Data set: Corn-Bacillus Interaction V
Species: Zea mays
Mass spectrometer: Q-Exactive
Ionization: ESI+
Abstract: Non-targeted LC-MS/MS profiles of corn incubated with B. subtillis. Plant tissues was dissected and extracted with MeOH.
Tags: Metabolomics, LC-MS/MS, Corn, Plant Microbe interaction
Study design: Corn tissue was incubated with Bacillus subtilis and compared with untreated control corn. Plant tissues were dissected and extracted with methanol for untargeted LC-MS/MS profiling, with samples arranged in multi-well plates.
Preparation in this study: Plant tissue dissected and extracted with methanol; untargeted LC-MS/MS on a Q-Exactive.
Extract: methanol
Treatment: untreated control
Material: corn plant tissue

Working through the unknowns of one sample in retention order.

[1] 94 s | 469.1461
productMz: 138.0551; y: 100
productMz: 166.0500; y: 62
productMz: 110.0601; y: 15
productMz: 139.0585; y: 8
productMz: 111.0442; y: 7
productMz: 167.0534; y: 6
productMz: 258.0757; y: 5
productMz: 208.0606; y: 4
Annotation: Likely metal adduct ion.

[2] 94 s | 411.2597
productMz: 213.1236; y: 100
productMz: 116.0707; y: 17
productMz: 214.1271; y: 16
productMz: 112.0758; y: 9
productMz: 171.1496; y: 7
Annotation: Likely CC(C)C(N)C(=O)NC(C(=O)N1CCCC1C(=O)N1CCCC1C(=O)O)C(C)C or a close isomer (C20H34N4O5, [M+H]+).
Peak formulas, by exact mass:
112.0758 = C6H10NO+
116.0707 = C5H10NO2+
171.1496 = C9H19N2O+
213.1236 = C10H17N2O3+
Candidates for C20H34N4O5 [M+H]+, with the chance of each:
CC(C)C(N)C(=O)NC(C(=O)N1CCCC1C(=O)N1CCCC1C(=O)O)C(C)C (0.78)
none of these (0.22)

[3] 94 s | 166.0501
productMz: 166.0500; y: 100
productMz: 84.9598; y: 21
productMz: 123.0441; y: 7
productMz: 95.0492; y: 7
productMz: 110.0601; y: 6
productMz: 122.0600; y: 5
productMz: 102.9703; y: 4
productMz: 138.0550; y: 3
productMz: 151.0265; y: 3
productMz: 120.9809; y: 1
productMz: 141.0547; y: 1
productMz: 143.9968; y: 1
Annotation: Best ion formula, uncertain: C8H8NO3+. May be an in-source fragment.
Peak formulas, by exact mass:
95.0492 = C6H7O+ (C2HNO2 lost)
110.0601 = C6H8NO+ (C2O2 lost)
122.0600 = C7H8NO+ (CO2 lost)
123.0441 = C7H7O2+ (HNCO lost)
138.0550 = C7H8NO2+ (CO lost)
151.0265 = C7H5NO3+•
166.0500 = C8H8NO3+ precursor

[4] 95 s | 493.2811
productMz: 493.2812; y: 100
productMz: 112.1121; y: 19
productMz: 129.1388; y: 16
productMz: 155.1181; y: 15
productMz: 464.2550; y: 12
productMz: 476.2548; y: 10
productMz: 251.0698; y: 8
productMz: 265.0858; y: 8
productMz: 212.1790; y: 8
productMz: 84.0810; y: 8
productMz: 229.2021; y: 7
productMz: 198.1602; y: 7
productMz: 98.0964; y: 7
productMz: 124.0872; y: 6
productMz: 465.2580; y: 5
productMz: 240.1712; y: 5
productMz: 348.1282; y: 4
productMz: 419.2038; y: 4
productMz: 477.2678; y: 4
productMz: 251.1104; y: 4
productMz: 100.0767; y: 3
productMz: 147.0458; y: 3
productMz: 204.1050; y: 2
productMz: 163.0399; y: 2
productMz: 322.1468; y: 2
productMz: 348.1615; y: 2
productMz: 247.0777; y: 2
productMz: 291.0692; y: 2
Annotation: [M+H]+ of C28H36N4O4; a weak lead is O=C1C2c3cc(ccc3OC2c2ccc(O)cc2)C2CC(O)=NCCCN1CCCCNCCCN2 or something close to it.
Peak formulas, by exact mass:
84.0810 = C5H10N+
98.0964 = C6H12N+
100.0767 = C5H10NO+
112.1121 = C7H14N+
124.0872 = C6H10N3+
129.1388 = C7H17N2+
155.1181 = C8H15N2O+
163.0399 = C9H7O3+
198.1602 = C10H20N3O+
229.2021 = C11H25N4O+
240.1712 = C12H22N3O2+
251.0698 = C16H11O3+
265.0858 = C17H13O3+
348.1615 = C22H22NO3+
464.2550 = C27H34N3O4+ (CH3N lost)
476.2548 = C28H34N3O4+ (NH3 lost)
493.2812 = C28H37N4O4+ precursor
Candidates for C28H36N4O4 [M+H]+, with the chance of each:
O=C1C2c3cc(ccc3OC2c2ccc(O)cc2)C2CC(O)=NCCCN1CCCCNCCCN2 (0.42)
O=C1CC2NCCCNCCCCN(CCCN1)C(=O)C1c3c(cccc32)OC1c1ccc(O)cc1 (0.13)
O=C1CC2NCCCNCCCCN(CCCN1)C(=O)C=Cc1ccc(O)c(c1)Oc1ccc2cc1 (0.06)
none of these (0.39)

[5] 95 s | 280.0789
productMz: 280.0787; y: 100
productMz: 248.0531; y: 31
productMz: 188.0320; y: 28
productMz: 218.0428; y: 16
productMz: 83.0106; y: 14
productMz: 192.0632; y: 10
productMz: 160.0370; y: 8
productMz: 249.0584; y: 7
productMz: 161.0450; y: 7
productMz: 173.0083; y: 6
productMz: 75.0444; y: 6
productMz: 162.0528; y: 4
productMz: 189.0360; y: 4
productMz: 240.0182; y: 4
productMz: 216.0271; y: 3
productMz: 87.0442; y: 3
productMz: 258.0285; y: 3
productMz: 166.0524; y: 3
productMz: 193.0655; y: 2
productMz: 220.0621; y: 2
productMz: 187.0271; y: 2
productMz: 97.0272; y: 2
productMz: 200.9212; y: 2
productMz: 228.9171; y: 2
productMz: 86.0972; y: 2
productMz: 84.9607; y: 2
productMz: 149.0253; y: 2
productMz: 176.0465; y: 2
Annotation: Best ion formula, uncertain: C11H15NNaO6+. A better scan would help confirm this.
Peak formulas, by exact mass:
75.0444 = C3H7O2+
83.0106 = C2H4NaO2+
86.0972 = C5H12N+
87.0442 = C4H7O2+
160.0370 = C7H7NNaO2+
161.0450 = C6H9O5+
162.0528 = C7H9NNaO2+
173.0083 = C6H5O6+
188.0320 = C8H7NNaO3+ (C3H8O3 lost)
192.0632 = C8H11NNaO3+ (C3H4O3 lost)
218.0428 = C9H9NNaO4+ (C2H6O2 lost)
248.0531 = C10H11NNaO5+ (CH4O lost)
280.0787 = C11H15NNaO6+ precursor

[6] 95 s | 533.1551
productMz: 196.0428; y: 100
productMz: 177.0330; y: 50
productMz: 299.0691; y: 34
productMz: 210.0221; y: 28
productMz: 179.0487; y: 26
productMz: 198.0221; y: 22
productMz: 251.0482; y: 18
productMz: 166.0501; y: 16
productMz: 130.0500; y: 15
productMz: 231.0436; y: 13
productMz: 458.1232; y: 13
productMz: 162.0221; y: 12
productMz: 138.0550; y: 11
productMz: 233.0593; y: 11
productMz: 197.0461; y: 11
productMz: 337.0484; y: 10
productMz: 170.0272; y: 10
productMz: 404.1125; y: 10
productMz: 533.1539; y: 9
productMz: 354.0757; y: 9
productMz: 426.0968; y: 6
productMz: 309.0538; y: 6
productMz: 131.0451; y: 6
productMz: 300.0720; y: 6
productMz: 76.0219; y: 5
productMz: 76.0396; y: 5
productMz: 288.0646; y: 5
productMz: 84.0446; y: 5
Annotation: Ion C20H29N4O11S+, likely [M+H]+ of C20H28N4O11S; structure open.
Peak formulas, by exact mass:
76.0219 = C2H6NS+
76.0396 = C2H6NO2+
84.0446 = C4H6NO+
130.0500 = C5H8NO3+
131.0451 = C4H7N2O3+
138.0550 = C7H8NO2+
162.0221 = C5H8NO3S+
166.0501 = C8H8NO3+
170.0272 = C7H8NO2S+
196.0428 = C9H10NO2S+
198.0221 = C8H8NO3S+
210.0221 = C9H8NO3S+
299.0691 = C12H15N2O5S+
309.0538 = C13H13N2O5S+
337.0484 = C14H13N2O6S+
354.0757 = C14H16N3O6S+
404.1125 = C15H22N3O8S+
426.0968 = C17H20N3O8S+
458.1232 = C18H24N3O9S+ (C2H5NO2 lost)
533.1539 = C20H29N4O11S+ precursor

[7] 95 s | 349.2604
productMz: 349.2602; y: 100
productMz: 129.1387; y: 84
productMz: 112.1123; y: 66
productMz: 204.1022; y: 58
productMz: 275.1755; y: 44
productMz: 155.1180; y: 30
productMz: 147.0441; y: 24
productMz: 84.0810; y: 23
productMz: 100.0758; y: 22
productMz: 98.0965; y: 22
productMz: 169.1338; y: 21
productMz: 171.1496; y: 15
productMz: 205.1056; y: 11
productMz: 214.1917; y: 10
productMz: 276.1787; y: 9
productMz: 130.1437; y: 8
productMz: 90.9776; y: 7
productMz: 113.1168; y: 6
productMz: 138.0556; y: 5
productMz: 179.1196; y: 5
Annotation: Best ion formula, uncertain: C19H33N4O2+.
Peak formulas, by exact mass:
84.0810 = C5H10N+
98.0965 = C6H12N+
100.0758 = C5H10NO+
112.1123 = C7H14N+
129.1387 = C7H17N2+
138.0556 = C7H8NO2+
147.0441 = C9H7O2+
155.1180 = C8H15N2O+
169.1338 = C9H17N2O+
171.1496 = C9H19N2O+
204.1022 = C12H14NO2+
214.1917 = C11H24N3O+
275.1755 = C16H23N2O2+ (C3H10N2 lost)
349.2602 = C19H33N4O2+ precursor
Candidates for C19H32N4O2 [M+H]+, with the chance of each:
8-(4-hydroxyphenyl)-1,5,9,13-tetrazacycloheptadecan-6-one, OC1=NCCCNCCCCNCCCNC(c2ccc(O)cc2)C1 (in silico) (0.09)
8-(3-hydroxyphenyl)-1,5,9,13-tetrazacycloheptadecan-6-one, O=C1CC(c2cccc(O)c2)NCCCNCCCCNCCCN1 (0.04)
NCCCNCCCCNCCCNC(=O)C=Cc1ccc(O)cc1 (in silico) (0.03)
none of these (0.84)

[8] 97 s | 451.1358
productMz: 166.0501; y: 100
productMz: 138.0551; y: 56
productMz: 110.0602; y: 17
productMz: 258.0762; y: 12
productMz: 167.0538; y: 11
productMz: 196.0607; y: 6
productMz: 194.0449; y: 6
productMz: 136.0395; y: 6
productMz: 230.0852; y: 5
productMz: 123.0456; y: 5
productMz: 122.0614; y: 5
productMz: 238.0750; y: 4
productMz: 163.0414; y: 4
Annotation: [2M+H]+ of C10H11NO5; best candidate, uncertain: HDMBOA, COc1ccc2c(c1)OC(O)C(=O)N2OC. Another ion of the same compound would help confirm this.
Peak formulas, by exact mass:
110.0602 = C6H8NO+
136.0395 = C7H6NO2+
138.0551 = C7H8NO2+
166.0501 = C8H8NO3+
194.0449 = C9H8NO4+
196.0607 = C9H10NO4+
258.0762 = C14H12NO4+

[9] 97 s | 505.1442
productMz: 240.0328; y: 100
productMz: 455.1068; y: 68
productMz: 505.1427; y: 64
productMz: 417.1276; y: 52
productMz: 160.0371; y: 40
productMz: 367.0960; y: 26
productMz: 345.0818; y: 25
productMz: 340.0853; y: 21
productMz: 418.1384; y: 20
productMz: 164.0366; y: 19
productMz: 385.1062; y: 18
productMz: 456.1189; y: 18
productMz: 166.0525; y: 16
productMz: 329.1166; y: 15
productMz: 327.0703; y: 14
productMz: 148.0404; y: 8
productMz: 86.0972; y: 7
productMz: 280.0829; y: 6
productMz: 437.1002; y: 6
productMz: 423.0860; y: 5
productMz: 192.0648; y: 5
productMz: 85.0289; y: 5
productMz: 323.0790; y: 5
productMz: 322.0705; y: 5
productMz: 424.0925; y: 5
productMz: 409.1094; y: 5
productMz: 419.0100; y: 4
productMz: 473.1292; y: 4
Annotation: Low-mass fragments fit 86.0972 C5H12N+, 85.0289 C4H5O2+.

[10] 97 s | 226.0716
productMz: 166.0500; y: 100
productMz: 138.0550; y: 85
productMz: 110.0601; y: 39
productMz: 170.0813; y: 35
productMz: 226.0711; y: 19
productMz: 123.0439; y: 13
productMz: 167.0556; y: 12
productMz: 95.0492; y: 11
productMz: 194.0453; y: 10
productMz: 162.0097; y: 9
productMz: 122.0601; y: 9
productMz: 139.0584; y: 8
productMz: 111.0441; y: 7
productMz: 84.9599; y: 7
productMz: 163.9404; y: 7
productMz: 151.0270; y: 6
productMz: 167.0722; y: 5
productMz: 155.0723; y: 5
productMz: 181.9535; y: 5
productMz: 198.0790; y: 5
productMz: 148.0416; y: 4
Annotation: [M+H]+ of C10H11NO5; best candidate, uncertain: HDMBOA, COc1ccc2c(c1)OC(O)C(=O)N2OC.
Peak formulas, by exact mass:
95.0492 = C6H7O+
110.0601 = C6H8NO+
111.0441 = C6H7O2+
122.0601 = C7H8NO+
123.0439 = C7H7O2+
138.0550 = C7H8NO2+ (C3H4O3 lost)
166.0500 = C8H8NO3+ (C2H4O2 lost)
170.0813 = C8H12NO3+ (C2O2 lost)
194.0453 = C9H8NO4+ (CH4O lost)
226.0711 = C10H12NO5+ precursor
Candidates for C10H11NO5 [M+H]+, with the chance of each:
HDMBOA, COc1ccc2c(c1)OC(O)C(=O)N2OC (0.61)
4-hydroxy-2,7-dimethoxy-1,4-benzoxazin-3-one, COc1ccc2c(c1)OC(OC)C(=O)N2O (0.04)
COC(=O)C(=O)Nc1cc(OC)ccc1O (in silico) (0.03)
none of these (0.32)

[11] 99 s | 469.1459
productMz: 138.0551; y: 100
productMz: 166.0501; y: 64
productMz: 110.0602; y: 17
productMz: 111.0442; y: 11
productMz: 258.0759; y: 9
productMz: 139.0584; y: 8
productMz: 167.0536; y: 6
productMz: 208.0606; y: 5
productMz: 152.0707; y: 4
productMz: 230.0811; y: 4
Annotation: Likely metal adduct ion.

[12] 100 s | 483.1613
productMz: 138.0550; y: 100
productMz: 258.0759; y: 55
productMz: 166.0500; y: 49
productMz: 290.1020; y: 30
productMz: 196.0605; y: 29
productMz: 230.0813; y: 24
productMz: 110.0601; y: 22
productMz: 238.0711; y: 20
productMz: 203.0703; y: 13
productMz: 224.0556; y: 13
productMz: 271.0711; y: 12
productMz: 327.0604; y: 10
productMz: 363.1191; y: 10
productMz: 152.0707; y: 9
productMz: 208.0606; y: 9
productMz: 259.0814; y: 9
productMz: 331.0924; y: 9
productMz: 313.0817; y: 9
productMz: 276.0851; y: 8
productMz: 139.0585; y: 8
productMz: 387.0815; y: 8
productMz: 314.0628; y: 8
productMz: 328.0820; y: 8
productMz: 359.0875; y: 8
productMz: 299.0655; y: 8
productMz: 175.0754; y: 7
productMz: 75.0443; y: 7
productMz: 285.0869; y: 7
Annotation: Best ion formula, uncertain: C21H27N2O11+.
Peak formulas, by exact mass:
75.0443 = C3H7O2+
110.0601 = C6H8NO+
138.0550 = C7H8NO2+
152.0707 = C8H10NO2+
166.0500 = C8H8NO3+
175.0754 = C11H11O2+
196.0605 = C9H10NO4+
203.0703 = C12H11O3+
208.0606 = C10H10NO4+
224.0556 = C10H10NO5+
230.0813 = C13H12NO3+
238.0711 = C11H12NO5+
258.0759 = C14H12NO4+
271.0711 = C14H11N2O4+
276.0851 = C14H14NO5+
285.0869 = C15H13N2O4+
290.1020 = C15H16NO5+
327.0604 = C13H13NO9+•
331.0924 = C16H15N2O6+
363.1191 = C17H19N2O7+
387.0815 = C18H15N2O8+ (C3H12O3 lost)

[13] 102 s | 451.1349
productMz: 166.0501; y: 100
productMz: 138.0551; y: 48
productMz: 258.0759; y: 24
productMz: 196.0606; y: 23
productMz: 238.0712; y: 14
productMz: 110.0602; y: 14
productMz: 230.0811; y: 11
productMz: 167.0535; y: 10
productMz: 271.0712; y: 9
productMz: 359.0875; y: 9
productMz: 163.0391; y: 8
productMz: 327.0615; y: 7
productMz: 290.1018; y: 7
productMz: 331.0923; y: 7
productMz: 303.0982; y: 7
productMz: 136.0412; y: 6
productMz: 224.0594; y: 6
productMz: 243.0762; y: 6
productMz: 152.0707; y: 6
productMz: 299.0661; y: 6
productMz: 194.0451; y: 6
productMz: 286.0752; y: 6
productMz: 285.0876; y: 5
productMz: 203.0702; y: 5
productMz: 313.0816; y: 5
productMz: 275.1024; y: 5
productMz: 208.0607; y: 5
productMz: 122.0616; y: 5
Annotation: Best ion formula, uncertain: C20H23N2O10+.
Peak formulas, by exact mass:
110.0602 = C6H8NO+
138.0551 = C7H8NO2+
152.0707 = C8H10NO2+
163.0391 = C9H7O3+
166.0501 = C8H8NO3+
194.0451 = C9H8NO4+
196.0606 = C9H10NO4+
203.0702 = C12H11O3+
208.0607 = C10H10NO4+
230.0811 = C13H12NO3+
238.0712 = C11H12NO5+
243.0762 = C13H11N2O3+
258.0759 = C14H12NO4+
271.0712 = C14H11N2O4+
275.1024 = C14H15N2O4+
285.0876 = C15H13N2O4+
286.0752 = C8H16NO10+
290.1018 = C15H16NO5+
299.0661 = C15H11N2O5+
303.0982 = C15H15N2O5+
313.0816 = C16H13N2O5+
331.0923 = C16H15N2O6+
359.0875 = C17H15N2O7+ (C3H8O3 lost)

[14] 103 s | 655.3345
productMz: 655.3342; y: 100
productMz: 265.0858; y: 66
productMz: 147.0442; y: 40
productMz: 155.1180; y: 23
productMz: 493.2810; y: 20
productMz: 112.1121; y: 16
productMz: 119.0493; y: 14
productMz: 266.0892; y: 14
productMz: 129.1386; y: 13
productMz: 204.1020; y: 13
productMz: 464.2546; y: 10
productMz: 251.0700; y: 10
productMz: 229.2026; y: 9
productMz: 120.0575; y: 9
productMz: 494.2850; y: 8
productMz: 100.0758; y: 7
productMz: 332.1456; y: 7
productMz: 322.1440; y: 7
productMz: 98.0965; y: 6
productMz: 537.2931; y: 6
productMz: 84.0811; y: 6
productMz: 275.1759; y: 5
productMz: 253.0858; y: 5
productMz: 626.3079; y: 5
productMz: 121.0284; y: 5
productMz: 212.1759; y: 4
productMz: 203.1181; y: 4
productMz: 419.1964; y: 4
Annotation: Ion C34H47N4O9+, likely [M+H]+ of C34H46N4O9; structure open.
Peak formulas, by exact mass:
84.0811 = C5H10N+
98.0965 = C6H12N+
100.0758 = C5H10NO+
112.1121 = C7H14N+
119.0493 = C8H7O+
120.0575 = C8H8O+•
121.0284 = C7H5O2+
129.1386 = C7H17N2+
147.0442 = C9H7O2+
155.1180 = C8H15N2O+
203.1181 = C12H15N2O+
204.1020 = C12H14NO2+
212.1759 = C11H22N3O+
229.2026 = C11H25N4O+
251.0700 = C16H11O3+
253.0858 = C16H13O3+
265.0858 = C17H13O3+
275.1759 = C16H23N2O2+
322.1440 = C20H20NO3+
419.1964 = C25H27N2O4+
464.2546 = C27H34N3O4+
493.2810 = C28H37N4O4+
626.3079 = C33H44N3O9+ (CH3N lost)
655.3342 = C34H47N4O9+ precursor

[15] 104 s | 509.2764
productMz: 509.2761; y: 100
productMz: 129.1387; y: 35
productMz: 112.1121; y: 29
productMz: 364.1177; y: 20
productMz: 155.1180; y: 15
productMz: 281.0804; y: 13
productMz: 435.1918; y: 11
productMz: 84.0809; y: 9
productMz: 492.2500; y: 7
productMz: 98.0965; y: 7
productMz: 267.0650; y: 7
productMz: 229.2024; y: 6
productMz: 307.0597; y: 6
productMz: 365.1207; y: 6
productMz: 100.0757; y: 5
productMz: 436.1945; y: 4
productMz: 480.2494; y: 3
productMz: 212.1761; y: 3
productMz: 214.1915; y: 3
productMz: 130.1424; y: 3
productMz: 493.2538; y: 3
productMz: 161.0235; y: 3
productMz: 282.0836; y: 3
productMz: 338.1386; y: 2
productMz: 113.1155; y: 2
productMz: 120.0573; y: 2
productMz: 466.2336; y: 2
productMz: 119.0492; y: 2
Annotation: Ion C28H37N4O5+, likely [M+H]+ of C28H36N4O5; structure open.
Peak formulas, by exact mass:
84.0809 = C5H10N+
98.0965 = C6H12N+
100.0757 = C5H10NO+
112.1121 = C7H14N+
119.0492 = C8H7O+
129.1387 = C7H17N2+
155.1180 = C8H15N2O+
161.0235 = C9H5O3+
212.1761 = C11H22N3O+
214.1915 = C11H24N3O+
229.2024 = C11H25N4O+
281.0804 = C17H13O4+
307.0597 = C18H11O5+
338.1386 = C20H20NO4+
364.1177 = C21H18NO5+
435.1918 = C25H27N2O5+ (C3H10N2 lost)
466.2336 = C26H32N3O5+ (C2H5N lost)
480.2494 = C27H34N3O5+ (CH3N lost)
492.2500 = C28H34N3O5+ (NH3 lost)
509.2761 = C28H37N4O5+ precursor
